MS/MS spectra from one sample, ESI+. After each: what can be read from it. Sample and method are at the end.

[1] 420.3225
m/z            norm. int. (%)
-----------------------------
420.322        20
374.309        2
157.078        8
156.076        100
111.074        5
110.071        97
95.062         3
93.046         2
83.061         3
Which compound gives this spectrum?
A weak lead: FA 18:1 amide of histidine, C24H41N3O3, [M+H]+. Estimated probability 0.54. RT = 6.9 min.
Peaks:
420.322 C24H42N3O3+ precursor
156.076 C6H10N3O2+
110.071 C5H8N3+

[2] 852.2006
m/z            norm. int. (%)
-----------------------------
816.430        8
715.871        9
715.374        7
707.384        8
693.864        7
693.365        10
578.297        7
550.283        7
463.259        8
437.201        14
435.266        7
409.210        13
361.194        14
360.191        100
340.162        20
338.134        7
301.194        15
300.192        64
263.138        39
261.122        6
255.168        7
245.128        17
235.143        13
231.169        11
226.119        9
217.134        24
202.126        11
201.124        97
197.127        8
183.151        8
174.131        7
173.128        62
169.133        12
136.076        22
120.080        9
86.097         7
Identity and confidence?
By mass alone: 136.076 C8H10NO+, 86.097 C5H12N+. Often a marker: 136.076 (tyrosine immonium); isomers are possible. RT = 5.1 min

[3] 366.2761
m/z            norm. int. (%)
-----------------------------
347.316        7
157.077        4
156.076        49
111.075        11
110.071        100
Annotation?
Likely formula C20H35N3O3 ([M+H]+, ion C20H36N3O3+). Estimated probability 0.71. RT = 6.1 min.
Peaks:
156.076 C6H10N3O2+
110.071 C5H8N3+

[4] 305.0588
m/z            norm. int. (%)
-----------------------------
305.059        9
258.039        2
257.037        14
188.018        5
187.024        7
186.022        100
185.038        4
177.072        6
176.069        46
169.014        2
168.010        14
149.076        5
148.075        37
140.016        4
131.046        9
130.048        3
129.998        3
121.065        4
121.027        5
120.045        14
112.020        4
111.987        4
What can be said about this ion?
Likely formula C14H12N2O4S ([M+H]+, ion C14H13N2O4S+). Estimated probability 0.71. RT = 5.6 min.
Peaks:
305.059 C14H13N2O4S+ precursor
257.037 C13H9N2O2S+
186.022 C7H8NO3S+
185.038 C7H9N2O2S+
168.010 C7H6NO2S+
148.075 C9H10NO+
121.065 C8H9O+
121.027 C7H5O2+
120.045 C7H6NO+

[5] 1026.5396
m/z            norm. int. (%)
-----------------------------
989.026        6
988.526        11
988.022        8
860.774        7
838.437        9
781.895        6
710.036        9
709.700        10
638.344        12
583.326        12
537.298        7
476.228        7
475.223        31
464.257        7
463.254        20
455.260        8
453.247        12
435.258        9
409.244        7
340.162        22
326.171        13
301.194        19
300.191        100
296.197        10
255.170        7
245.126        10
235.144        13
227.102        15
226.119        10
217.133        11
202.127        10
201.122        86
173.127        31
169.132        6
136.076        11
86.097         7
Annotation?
By mass alone: 136.076 C8H10NO+, 86.097 C5H12N+. RT = 5.2 min

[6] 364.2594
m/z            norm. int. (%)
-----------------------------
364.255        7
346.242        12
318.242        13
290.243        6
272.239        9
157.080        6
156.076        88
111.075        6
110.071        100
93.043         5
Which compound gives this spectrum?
A weak lead: FA 14:1 amide of histidine, C20H33N3O3, [M+H]+. Estimated probability 0.60. RT = 5.7 min.
Peaks:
156.076 C6H10N3O2+
110.071 C5H8N3+

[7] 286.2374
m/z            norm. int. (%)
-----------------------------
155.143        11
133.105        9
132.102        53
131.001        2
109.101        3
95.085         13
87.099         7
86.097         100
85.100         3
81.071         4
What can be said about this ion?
Tentatively 2-(decanoylamino)hexanoic acid, CCCCCCCCCC(=O)NC(CCCC)C(=O)O or a related isomer (C16H31NO3, [M+H]+). Class: Carboxylic acids and derivatives. Estimated probability 0.51. RT = 6.8 min.
Peaks:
155.143 C10H19O+
132.102 C6H14NO2+
95.085 C7H11+
86.097 C5H12N+
Chance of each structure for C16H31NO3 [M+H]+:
0.30 Leu-C10:0, CCCCCCCCCC(=O)NC(CC(C)C)C(=O)O
0.04 2-(decanoylamino)hexanoic acid, CCCCCCCCCC(=O)NC(CCCC)C(=O)O
0.03 2-(decanoylamino)-3-methylpentanoic acid, CCCCCCCCCC(=O)NC(C(=O)O)C(C)CC (in silico)
0.63 something else

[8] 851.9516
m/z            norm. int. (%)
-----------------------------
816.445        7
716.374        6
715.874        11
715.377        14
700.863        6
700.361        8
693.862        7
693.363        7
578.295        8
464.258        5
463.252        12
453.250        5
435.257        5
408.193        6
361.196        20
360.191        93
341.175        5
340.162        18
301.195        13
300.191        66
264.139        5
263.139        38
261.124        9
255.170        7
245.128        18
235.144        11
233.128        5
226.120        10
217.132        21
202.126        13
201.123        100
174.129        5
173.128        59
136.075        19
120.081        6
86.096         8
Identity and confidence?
By mass alone: 173.128 C8H17N2O2+, 120.081 C8H10N+, 86.096 C5H12N+. RT = 5.1 min

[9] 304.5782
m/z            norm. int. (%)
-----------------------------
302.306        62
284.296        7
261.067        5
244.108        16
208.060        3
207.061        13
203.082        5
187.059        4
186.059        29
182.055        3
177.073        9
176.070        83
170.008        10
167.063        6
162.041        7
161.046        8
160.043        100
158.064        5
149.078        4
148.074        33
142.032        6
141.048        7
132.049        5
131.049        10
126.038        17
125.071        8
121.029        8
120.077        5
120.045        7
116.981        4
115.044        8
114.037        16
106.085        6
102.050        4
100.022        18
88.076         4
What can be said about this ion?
No annotation. RT = 6.4 min

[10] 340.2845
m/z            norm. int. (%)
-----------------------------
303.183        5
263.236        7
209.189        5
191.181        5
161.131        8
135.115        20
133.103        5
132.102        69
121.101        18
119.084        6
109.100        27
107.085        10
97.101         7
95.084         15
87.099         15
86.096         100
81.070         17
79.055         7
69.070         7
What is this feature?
Likely formula C20H37NO3 ([M+H]+, ion C20H38NO3+). Class: Carboxylic acids and derivatives. Estimated probability 0.92. RT = 7.7 min.
Peaks:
263.236 C18H31O+
132.102 C6H14NO2+
121.101 C9H13+
109.100 C8H13+
107.085 C8H11+
97.101 C7H13+
86.096 C5H12N+
81.070 C6H9+
79.055 C6H7+
69.070 C5H9+

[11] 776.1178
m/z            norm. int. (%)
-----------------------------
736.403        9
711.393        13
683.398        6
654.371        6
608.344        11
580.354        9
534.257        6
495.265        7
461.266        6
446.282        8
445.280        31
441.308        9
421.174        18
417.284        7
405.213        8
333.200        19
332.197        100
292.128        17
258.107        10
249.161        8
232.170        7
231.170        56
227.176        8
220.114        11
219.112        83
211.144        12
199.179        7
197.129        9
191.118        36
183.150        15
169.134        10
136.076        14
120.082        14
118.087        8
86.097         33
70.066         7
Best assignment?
By mass alone: 169.134 C9H17N2O+, 136.076 C8H10NO+, 118.087 C5H12NO2+, 86.097 C5H12N+. Often a marker: 86.097 (leucine or isoleucine immonium); isomers are possible. RT = 5.3 min

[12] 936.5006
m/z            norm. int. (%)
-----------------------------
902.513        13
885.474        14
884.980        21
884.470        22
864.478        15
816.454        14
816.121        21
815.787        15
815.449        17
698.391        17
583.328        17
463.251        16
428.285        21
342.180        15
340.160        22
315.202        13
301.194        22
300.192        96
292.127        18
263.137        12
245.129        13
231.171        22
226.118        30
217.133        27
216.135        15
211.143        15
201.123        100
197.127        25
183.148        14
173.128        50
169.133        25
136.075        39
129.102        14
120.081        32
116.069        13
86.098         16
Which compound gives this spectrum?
Neutral losses: H2S to 902.513. By mass alone: 169.133 C9H17N2O+, 129.102 C6H13N2O+, 120.081 C8H10N+. Often a marker: 120.081 (phenylalanine immonium); isomers are possible. RT = 5.2 min

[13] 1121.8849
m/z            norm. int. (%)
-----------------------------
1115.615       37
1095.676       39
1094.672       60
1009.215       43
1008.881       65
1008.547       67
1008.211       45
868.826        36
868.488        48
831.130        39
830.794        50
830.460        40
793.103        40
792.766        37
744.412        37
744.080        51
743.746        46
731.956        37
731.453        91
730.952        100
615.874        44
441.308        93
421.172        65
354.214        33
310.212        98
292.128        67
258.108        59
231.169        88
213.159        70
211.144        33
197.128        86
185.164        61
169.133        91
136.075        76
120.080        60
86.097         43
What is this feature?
By mass alone: 169.133 C9H17N2O+, 136.075 C8H10NO+, 120.080 C8H10N+, 86.097 C5H12N+. Often a marker: 136.075 (tyrosine immonium), 120.080 (phenylalanine immonium), 86.097 (leucine or isoleucine immonium); isomers are possible. RT = 5.2 min

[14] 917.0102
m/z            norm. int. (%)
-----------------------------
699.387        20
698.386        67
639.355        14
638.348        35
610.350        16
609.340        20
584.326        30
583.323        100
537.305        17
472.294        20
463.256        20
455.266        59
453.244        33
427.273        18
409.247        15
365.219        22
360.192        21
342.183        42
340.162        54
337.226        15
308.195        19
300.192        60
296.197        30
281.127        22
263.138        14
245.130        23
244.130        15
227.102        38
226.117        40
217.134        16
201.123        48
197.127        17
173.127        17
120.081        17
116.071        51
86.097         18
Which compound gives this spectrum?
By mass alone: 120.081 C8H10N+, 116.071 C5H10NO2+. Often a marker: 120.081 (phenylalanine immonium); isomers are possible. RT = 5.4 min

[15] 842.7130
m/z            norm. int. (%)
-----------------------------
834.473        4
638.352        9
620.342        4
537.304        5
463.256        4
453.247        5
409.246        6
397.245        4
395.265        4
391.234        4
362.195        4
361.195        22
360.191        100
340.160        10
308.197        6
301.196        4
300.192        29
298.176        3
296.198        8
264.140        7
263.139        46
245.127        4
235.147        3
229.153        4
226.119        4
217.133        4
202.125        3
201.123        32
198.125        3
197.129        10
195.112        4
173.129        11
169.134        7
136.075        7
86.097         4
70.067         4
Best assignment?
By mass alone: 173.129 C8H17N2O2+, 169.134 C9H17N2O+, 136.075 C8H10NO+. RT = 5.1 min

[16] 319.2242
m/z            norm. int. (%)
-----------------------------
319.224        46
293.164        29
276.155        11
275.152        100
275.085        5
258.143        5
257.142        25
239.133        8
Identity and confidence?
Composition C18H32NaO3+; not identified further. This ion alone may not settle the call. Much of the strong signal is not assigned to this ion. RT = 7.4 min

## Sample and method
Source given for the study: food fermentation metagenome
Acquired on: maXis
Preparation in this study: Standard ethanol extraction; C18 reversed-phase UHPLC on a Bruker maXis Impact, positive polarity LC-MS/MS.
Study design: Untargeted metabolomics of a wide range of commercial cheeses from the Global FoodOmics project, extracted with ethanol. The design compares cheese types and styles, with blanks and standards as controls.
Material: stilton cheese
Food category: Cheese_cow_semi_hard_or_soft
Method: C18 RP-UHPLC, positive, maXis Impact
Extract: ethanol
Project: GFOP - Food - Plate7 cheese
